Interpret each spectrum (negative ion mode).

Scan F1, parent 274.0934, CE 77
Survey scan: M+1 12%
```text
55.9849=222
89.0247=999 "C3H5O3-"
134.0978=189 "C9H12N-"
274.0959=320 "C11H16NO7- precursor"
```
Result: C11H16NO7-; most likely C11H17NO7 as [M-H]-. No structure assigned. Elutes at 336 s.
Possible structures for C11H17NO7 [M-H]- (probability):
CC(O)=NC1C2OCC(O2)C(O)C1OC(C)C(=O)O, p=0.48
CC(=O)NC1C2COC(O2)C(O)C1OC(C)C(=O)O, p=0.08
C#CCOCC(=O)NC1C(O)OC(CO)C(O)C1O, p=0.04
something else, p=0.40

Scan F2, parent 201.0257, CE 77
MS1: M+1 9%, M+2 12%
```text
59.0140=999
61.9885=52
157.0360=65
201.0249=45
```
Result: Formula candidates: C5H13O4S2- (score 0.13, explains 58%). Elutes at 336 s.

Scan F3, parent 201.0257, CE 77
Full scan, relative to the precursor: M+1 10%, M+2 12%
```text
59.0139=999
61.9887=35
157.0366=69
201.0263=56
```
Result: Formula candidates: C5H13O4S2- (score 0.18, explains 54%). Elutes at 332 s.

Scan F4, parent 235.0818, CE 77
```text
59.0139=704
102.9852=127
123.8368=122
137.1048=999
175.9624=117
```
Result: Precursor loses H3PO4 to 137.1048. Elutes at 335 s.

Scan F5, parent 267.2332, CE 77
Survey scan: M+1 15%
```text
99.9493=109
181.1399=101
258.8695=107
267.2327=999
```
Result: Tentative composition C17H31O2-. Elutes at 333 s.

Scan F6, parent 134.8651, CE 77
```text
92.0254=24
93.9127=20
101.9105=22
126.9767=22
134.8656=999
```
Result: Likely inorganic or metal-containing ion. Elutes at 331 s.

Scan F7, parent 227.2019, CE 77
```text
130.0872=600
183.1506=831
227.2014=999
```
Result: Ion formula C14H27O2-; adduct and structure open. A better scan would help confirm this. The spectrum may be mixed. Elutes at 332 s.

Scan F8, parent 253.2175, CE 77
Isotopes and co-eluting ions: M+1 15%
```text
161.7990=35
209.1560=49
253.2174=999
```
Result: Ion formula C16H29O2-; adduct and structure open. A better scan would help confirm this. Elutes at 337 s.

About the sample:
Species: Escherichia coli
Acquired on: Thermo Orbitrap Exploris 240
Preparation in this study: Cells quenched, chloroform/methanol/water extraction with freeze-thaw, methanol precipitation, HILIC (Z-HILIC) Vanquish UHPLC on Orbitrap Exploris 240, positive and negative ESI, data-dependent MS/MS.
Dose: 4x MIC
Time: 2 h
Strain: clinical isolate
Material: bacterial cell pellet
Title: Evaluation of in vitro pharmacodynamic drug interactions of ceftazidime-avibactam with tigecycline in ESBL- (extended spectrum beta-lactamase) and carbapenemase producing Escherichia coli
